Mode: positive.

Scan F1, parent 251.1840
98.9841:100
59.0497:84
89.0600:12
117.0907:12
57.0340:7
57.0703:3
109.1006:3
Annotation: Composition C12H27O5+; not identified further. Likely class: Organooxygen compounds. Confidence 0.96. Retention 980 s.
Peaks:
57.0340 C3H5O+
59.0497 C3H7O+
89.0600 C4H9O2+
117.0907 C6H13O2+

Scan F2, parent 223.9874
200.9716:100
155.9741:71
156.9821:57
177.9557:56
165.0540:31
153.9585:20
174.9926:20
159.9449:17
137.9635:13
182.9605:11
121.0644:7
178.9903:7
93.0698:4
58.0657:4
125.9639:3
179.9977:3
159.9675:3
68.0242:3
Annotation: Likely inorganic or metal-containing ion. Confidence 0.80. Retention 966 s.

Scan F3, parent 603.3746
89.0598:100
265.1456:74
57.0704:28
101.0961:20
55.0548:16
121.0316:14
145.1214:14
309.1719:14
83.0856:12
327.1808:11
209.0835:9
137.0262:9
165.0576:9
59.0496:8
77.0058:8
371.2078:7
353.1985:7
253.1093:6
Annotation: Ion formula probably C28H59O11S+. This ion alone may not settle the call. Confidence 0.78. Retention 932 s.
Peaks:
55.0548 C4H7+
57.0704 C4H9+
59.0496 C3H7O+
77.0058 C2H5OS+
83.0856 C6H11+
89.0598 C4H9O2+
101.0961 C6H13O+
121.0316 C4H9O2S+
137.0262 C4H9O3S+
145.1214 C8H17O2+
165.0576 C6H13O3S+
209.0835 C8H17O4S+
253.1093 C10H21O5S+
265.1456 C12H25O4S+
309.1719 C14H29O5S+
327.1808 C17H27O6+
353.1985 C16H33O6S+

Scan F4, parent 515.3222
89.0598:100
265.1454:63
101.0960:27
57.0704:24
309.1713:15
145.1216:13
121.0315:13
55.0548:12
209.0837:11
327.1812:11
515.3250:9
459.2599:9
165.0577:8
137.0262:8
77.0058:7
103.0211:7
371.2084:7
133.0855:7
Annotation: Ion formula probably C24H51O9S+. This ion alone may not settle the call. Confidence 0.68. Retention 933 s.
Peaks:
55.0548 C4H7+
57.0704 C4H9+
77.0058 C2H5OS+
89.0598 C4H9O2+
101.0960 C6H13O+
103.0211 C4H7OS+
121.0315 C4H9O2S+
133.0855 C6H13O3+
137.0262 C4H9O3S+
145.1216 C8H17O2+
165.0577 C6H13O3S+
209.0837 C8H17O4S+
371.2084 C16H35O7S+
459.2599 C20H43O9S+
515.3250 C24H51O9S+ (precursor)

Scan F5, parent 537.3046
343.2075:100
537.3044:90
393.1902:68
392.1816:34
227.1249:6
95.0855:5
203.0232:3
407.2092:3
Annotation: Ion formula probably C24H50NaO9S+. This ion alone may not settle the call. Confidence 0.75. Retention 934 s.
Peaks:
95.0855 C7H11+
227.1249 C10H20NaO4+
343.2075 C16H32NaO6+
393.1902 C16H34NaO7S+
537.3044 C24H50NaO9S+ (precursor)

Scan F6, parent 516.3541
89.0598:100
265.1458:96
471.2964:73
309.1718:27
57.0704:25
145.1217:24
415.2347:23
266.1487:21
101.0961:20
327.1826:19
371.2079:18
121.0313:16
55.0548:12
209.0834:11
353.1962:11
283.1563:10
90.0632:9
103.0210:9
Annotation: Ion C24H54NO8S+, likely [M+NH4]+ of C24H50O8S; structure open. Confidence 0.72. Retention 935 s.
Peaks:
55.0548 C4H7+
57.0704 C4H9+
89.0598 C4H9O2+
101.0961 C6H13O+
103.0210 C4H7OS+
121.0313 C4H9O2S+
145.1217 C8H17O2+
209.0834 C8H17O4S+
327.1826 C14H31O6S+
371.2079 C16H35O7S+
415.2347 C18H39O8S+
471.2964 C22H47O8S+

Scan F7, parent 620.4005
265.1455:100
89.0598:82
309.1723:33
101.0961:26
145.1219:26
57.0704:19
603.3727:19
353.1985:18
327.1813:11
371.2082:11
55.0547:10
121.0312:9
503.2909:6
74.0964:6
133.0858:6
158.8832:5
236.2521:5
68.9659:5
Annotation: Ion formula probably C28H62NO11S+. Confidence 0.80. Retention 931 s.
Peaks:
55.0547 C4H7+
57.0704 C4H9+
89.0598 C4H9O2+
101.0961 C6H13O+
121.0312 C4H9O2S+
133.0858 C6H13O3+
145.1219 C8H17O2+
309.1723 C14H29O5S+
371.2082 C16H35O7S+

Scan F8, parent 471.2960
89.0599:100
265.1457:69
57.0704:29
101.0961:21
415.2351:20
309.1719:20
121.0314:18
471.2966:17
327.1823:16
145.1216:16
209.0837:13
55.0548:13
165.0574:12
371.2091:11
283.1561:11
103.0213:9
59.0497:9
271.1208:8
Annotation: Ion C22H47O8S+, likely [M+H]+ of C22H46O8S; structure open. This ion alone may not settle the call. Confidence 0.73. Retention 934 s.
Peaks:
55.0548 C4H7+
57.0704 C4H9+
59.0497 C3H7O+
89.0599 C4H9O2+
101.0961 C6H13O+
103.0213 C4H7OS+
121.0314 C4H9O2S+
145.1216 C8H17O2+
165.0574 C6H13O3S+
209.0837 C8H17O4S+
265.1457 C12H25O4S+
271.1208 C10H23O6S+
283.1561 C12H27O5S+
309.1719 C14H29O5S+
327.1823 C14H31O6S+
371.2091 C16H35O7S+
415.2351 C18H39O8S+
471.2966 C22H47O8S+ (precursor)

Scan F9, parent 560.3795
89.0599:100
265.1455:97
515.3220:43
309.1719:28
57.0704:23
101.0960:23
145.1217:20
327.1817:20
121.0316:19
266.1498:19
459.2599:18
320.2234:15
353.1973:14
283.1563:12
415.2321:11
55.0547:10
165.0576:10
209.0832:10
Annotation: Ion formula probably C26H58NO9S+. A better scan would help confirm this. Retention 934 s.

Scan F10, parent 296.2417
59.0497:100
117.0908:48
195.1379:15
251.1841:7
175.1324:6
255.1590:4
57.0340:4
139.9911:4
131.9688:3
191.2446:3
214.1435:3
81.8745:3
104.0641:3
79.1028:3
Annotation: Ion formula probably C14H34NO5+. Confidence 0.71. Retention 959 s.
Chance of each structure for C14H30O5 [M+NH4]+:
CCOCC(C)OCC(C)OCC(C)OCC(C)O (0.27)
2-[2-[2-(2-ethoxypropoxy)propoxy]propoxy]propan-1-ol, CCOC(C)COC(C)COC(C)COC(C)CO (0.08)
CCOCCCOCCCOCCCOCCCO (in silico) (0.03)
none of these (0.62)
Peaks:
59.0497 C3H7O+
117.0908 C6H13O2+
251.1841 C12H27O5+

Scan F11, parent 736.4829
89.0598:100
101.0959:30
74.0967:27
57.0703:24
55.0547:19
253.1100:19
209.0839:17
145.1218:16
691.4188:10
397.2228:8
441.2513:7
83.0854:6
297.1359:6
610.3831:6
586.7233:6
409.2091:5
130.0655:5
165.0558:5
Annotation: Fragments with one fitting formula: 145.1218 C8H17O2+, 101.0959 C6H13O+, 89.0598 C4H9O2+, 83.0854 C6H11+, 74.0967 C4H12N+, 57.0703 C4H9+, 55.0547 C4H7+. Retention 947 s.

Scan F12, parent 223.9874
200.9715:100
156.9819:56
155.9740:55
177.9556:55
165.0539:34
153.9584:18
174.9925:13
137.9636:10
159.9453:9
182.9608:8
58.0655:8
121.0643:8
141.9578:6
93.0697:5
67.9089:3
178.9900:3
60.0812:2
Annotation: Likely inorganic or metal-containing ion. Confidence 0.80. Retention 955 s.

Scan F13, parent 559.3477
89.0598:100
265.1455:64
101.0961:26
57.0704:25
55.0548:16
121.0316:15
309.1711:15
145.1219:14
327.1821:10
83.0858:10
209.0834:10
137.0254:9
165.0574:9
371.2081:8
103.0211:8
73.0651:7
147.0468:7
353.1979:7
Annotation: Ion formula probably C26H55O10S+. This ion alone may not settle the call. Confidence 0.82. Retention 932 s.
Peaks:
55.0548 C4H7+
57.0704 C4H9+
73.0651 C4H9O+
83.0858 C6H11+
89.0598 C4H9O2+
101.0961 C6H13O+
103.0211 C4H7OS+
121.0316 C4H9O2S+
145.1219 C8H17O2+
147.0468 C6H11O2S+
165.0574 C6H13O3S+
209.0834 C8H17O4S+
265.1455 C12H25O4S+
327.1821 C14H31O6S+
353.1979 C16H33O6S+
371.2081 C16H35O7S+

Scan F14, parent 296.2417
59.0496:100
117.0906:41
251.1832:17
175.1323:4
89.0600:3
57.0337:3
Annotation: Ion C14H34NO5+, likely [M+NH4]+ of C14H30O5; structure open. Confidence 0.71. Retention 949 s.
Chance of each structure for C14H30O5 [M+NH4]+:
CCOCC(C)OCC(C)OCC(C)OCC(C)O (0.27)
2-[2-[2-(2-ethoxypropoxy)propoxy]propoxy]propan-1-ol, CCOC(C)COC(C)COC(C)COC(C)CO (0.08)
CCOCCCOCCCOCCCOCCCO (in silico) (0.03)
none of these (0.62)
Peaks:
59.0496 C3H7O+
117.0906 C6H13O2+

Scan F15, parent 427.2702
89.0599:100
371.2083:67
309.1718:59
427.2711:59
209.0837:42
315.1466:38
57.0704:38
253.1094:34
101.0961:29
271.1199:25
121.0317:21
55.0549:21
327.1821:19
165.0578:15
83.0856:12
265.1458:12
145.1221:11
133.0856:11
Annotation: Ion C20H43O7S+, likely [M+H]+ of C20H42O7S; structure open. Likely class: Organooxygen compounds. Confidence 0.81. Retention 946 s.
Chance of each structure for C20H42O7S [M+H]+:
CCCCOCCOCCOCCS(=O)CCOCCOCCOCCCC (in silico) (0.11)
none of these (0.89)
Peaks:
55.0549 C4H7+
57.0704 C4H9+
83.0856 C6H11+
89.0599 C4H9O2+
101.0961 C6H13O+
121.0317 C4H9O2S+
133.0856 C6H13O3+
145.1221 C8H17O2+
165.0578 C6H13O3S+
209.0837 C8H17O4S+
253.1094 C10H21O5S+
265.1458 C12H25O4S+
271.1199 C10H23O6S+
309.1718 C14H29O5S+
315.1466 C12H27O7S+
327.1821 C14H31O6S+
371.2083 C16H35O7S+
427.2711 C20H43O7S+ (precursor)

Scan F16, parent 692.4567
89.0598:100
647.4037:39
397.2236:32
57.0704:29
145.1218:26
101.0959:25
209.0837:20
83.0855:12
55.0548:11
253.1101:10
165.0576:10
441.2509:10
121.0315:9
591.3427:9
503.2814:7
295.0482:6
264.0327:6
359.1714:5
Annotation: Fragments with one fitting formula: 145.1218 C8H17O2+, 101.0959 C6H13O+, 89.0598 C4H9O2+, 83.0855 C6H11+, 57.0704 C4H9+, 55.0548 C4H7+. Retention 947 s.

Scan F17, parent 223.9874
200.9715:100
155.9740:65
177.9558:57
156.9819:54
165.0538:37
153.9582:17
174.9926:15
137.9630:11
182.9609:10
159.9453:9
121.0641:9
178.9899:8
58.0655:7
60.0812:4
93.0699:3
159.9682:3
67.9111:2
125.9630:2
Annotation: Likely inorganic or metal-containing ion. Confidence 0.80. Retention 976 s.

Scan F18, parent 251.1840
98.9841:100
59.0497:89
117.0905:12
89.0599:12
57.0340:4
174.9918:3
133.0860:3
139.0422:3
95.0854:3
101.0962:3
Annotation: Composition C12H27O5+; not identified further. Likely class: Organooxygen compounds. Confidence 0.96. Retention 948 s.
Peaks:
59.0497 C3H7O+
89.0599 C4H9O2+
117.0905 C6H13O2+

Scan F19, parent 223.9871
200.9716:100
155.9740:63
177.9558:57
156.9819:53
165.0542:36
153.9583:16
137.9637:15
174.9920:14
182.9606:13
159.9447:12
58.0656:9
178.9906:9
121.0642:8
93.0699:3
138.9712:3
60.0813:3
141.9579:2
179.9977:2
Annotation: Likely inorganic or metal-containing ion. Confidence 0.80. Retention 944 s.

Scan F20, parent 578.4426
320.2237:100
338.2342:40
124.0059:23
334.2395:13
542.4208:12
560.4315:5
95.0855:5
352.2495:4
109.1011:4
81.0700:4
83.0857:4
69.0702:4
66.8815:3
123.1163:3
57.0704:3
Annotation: Ion C31H64NO6S+, likely [M+H]+ of C31H63NO6S; structure open. Retention 969 s.

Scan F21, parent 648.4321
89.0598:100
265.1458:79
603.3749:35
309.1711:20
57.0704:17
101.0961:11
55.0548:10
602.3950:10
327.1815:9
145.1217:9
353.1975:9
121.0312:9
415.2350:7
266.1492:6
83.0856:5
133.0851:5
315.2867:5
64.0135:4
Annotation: Ion formula probably C30H66NO11S+. Confidence 0.51. Retention 932 s.
Peaks:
55.0548 C4H7+
57.0704 C4H9+
83.0856 C6H11+
89.0598 C4H9O2+
101.0961 C6H13O+
121.0312 C4H9O2S+
133.0851 C6H13O3+
145.1217 C8H17O2+
353.1975 C16H33O6S+
415.2350 C18H39O8S+
602.3950 C28H60NO10S+
603.3749 C28H59O11S+

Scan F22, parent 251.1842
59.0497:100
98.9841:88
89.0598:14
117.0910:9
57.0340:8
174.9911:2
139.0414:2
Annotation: [M+H]+ of C12H26O5; a weak lead is Tetrapropylene glycol, CC(O)COC(C)COC(C)COC(C)CO or something close to it. Likely class: Organooxygen compounds. Confidence 0.51. Retention 959 s.
Chance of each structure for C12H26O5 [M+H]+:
Tetrapropylene glycol, CC(O)COC(C)COC(C)COC(C)CO (0.41)
3-[3-[3-(3-hydroxypropoxy)propoxy]propoxy]propan-1-ol, OCCCOCCCOCCCOCCCO (0.10)
CC(O)COCC(C)OC(C)COCC(C)O (0.06)
CC(O)COC(C)COCC(C)OCC(C)O (0.06)
1-[2-[2-(2-hydroxypropoxy)propoxy]propoxy]propan-2-ol, CC(O)COCC(C)OCC(C)OCC(C)O (0.06)
none of these (0.31)
Peaks:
57.0340 C3H5O+
59.0497 C3H7O+
89.0598 C4H9O2+
117.0910 C6H13O2+

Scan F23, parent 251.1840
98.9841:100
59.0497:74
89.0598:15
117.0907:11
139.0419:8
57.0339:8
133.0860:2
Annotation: Composition C12H27O5+; not identified further. Much of the strong signal is not assigned to this ion. Retention 937 s.

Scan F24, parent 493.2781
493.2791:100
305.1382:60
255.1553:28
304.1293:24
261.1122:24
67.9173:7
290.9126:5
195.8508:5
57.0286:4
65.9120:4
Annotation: Ion formula probably C22H46NaO8S+. A better scan would help confirm this. Retention 946 s.

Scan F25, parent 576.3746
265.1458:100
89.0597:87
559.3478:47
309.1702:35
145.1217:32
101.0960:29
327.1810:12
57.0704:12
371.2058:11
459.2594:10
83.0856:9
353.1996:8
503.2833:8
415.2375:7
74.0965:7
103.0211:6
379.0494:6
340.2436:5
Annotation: Ion C26H58NO10S+, likely [M+NH4]+ of C26H54O10S; structure open. Confidence 0.75. Retention 932 s.
Peaks:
57.0704 C4H9+
83.0856 C6H11+
89.0597 C4H9O2+
101.0960 C6H13O+
103.0211 C4H7OS+
145.1217 C8H17O2+
309.1702 C17H25O5+

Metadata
Sample origin: Vibrio lentus
MS platform: Q Exactive Plus
Preparation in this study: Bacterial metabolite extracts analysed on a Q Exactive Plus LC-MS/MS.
Material: bacterial metabolite extract
Setting: Wadden Sea isolate
Project: microbeMASST submission MPI Bremen
Tags: Bacteria, Metabolite extract
Accession: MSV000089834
